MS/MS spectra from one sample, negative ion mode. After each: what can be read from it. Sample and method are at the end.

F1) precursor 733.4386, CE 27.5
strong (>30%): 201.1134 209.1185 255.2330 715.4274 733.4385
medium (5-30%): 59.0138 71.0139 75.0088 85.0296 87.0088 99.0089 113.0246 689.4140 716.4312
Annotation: Ion C37H65O14-, likely [M-H]- of C37H66O14; structure open. Estimated probability 0.76.

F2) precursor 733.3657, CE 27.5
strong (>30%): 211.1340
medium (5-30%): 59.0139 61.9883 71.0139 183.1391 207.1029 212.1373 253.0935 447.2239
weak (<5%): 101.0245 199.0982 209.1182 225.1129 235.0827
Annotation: Fragments with one fitting formula: 71.0139 C3H3O2-, 59.0139 C2H3O2-. No confident formula. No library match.

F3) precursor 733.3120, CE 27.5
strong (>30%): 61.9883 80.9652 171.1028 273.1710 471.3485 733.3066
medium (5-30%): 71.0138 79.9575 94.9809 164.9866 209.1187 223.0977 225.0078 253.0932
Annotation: Fragments with one fitting formula: 171.1028 C9H15O3-, 71.0138 C3H3O2-. Candidate ion formulas, none certain: C39H49N4O6S2- (97% of fragment height). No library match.

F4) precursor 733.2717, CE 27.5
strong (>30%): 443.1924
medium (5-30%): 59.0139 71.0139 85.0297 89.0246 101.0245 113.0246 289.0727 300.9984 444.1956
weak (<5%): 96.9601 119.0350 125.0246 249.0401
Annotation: Best ion formula, uncertain: C36H45O16-. Estimated probability 0.58.

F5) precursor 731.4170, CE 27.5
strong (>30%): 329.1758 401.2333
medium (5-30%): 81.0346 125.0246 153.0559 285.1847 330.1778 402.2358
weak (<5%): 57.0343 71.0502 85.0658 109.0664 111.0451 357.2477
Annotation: Fragments with one fitting formula: 153.0559 C8H9O3-, 125.0246 C6H5O3-, 81.0346 C5H5O-. No confident formula. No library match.

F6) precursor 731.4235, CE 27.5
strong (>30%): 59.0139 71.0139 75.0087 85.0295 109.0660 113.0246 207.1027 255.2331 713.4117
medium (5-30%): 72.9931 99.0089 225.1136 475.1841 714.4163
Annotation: Fragments with one fitting formula: 113.0246 C5H5O3-, 85.0295 C4H5O2-, 75.0087 C2H3O3-. Often a marker: 113.0246 (hexuronic acid or hexose fragment); isomers are possible. Candidate ion formulas, none certain: C37H63O14- (96% of fragment height). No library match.

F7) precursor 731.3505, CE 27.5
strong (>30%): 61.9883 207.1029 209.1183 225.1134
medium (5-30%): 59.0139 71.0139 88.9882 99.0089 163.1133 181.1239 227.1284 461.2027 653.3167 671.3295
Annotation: Mass differences fit C2H4O2 to 671.3295. Fragments with one fitting formula: 163.1133 C11H15O-, 71.0139 C3H3O2-, 59.0139 C2H3O2-. No confident formula. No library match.

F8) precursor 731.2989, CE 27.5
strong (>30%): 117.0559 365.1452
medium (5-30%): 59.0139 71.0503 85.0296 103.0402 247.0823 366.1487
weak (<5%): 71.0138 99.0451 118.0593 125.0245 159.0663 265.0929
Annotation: The ion at 365.1452 would be the monomer if this is a proton-bound dimer. Fragments with one fitting formula: 117.0559 C5H9O3-, 103.0402 C4H7O3-, 71.0503 C4H7O-. Candidate ion formulas, none certain: C41H48O10P- (95% of fragment height). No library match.

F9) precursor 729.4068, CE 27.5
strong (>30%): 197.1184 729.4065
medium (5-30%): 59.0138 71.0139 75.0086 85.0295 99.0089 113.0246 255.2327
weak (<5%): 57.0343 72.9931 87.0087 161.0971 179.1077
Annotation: Ion C37H61O14-, likely [M-H]- of C37H62O14; structure open. Estimated probability 0.80.

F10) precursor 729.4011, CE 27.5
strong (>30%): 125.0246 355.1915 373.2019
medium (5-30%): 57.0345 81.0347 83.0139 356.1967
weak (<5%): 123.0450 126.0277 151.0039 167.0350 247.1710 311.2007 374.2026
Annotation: Fragments with one fitting formula: 125.0246 C6H5O3-, 83.0139 C4H3O2-, 81.0347 C5H5O-. No confident formula. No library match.

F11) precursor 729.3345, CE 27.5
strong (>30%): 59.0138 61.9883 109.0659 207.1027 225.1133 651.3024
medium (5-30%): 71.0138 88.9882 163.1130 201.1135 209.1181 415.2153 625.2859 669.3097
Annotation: Best ion formula, uncertain: C35H53O16-. Estimated probability 0.60.

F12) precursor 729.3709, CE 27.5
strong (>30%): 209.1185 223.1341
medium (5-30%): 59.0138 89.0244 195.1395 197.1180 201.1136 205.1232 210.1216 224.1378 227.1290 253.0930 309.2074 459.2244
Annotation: Fragments with one fitting formula: 89.0244 C3H5O3-, 59.0138 C2H3O2-. No confident formula. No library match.

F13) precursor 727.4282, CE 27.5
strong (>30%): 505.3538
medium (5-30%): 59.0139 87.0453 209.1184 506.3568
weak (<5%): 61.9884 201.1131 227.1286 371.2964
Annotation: Ion C38H63O13-, likely [M+CH3COO]- of C36H60O11; structure open. Estimated probability 0.83.

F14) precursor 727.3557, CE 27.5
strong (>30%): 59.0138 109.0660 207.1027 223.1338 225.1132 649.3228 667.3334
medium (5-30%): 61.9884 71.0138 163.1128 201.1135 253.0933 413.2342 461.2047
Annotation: Fragments with one fitting formula: 163.1128 C11H15O-, 109.0660 C7H9O-, 59.0138 C2H3O2-. Candidate ion formulas, none certain: C36H55O15- (87% of fragment height). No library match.

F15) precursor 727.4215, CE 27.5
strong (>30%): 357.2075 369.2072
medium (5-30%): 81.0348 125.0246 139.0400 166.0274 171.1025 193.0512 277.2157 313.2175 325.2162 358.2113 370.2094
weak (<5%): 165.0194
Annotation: Fragments with one fitting formula: 139.0400 C7H7O3-, 125.0246 C6H5O3-, 81.0348 C5H5O-. No confident formula. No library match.

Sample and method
Source given for the study: Syzygium hancei
Instrument: Q Exactive
Study: Reference metabolome of Syzygium hancei, several tissues, redundant spectra removed
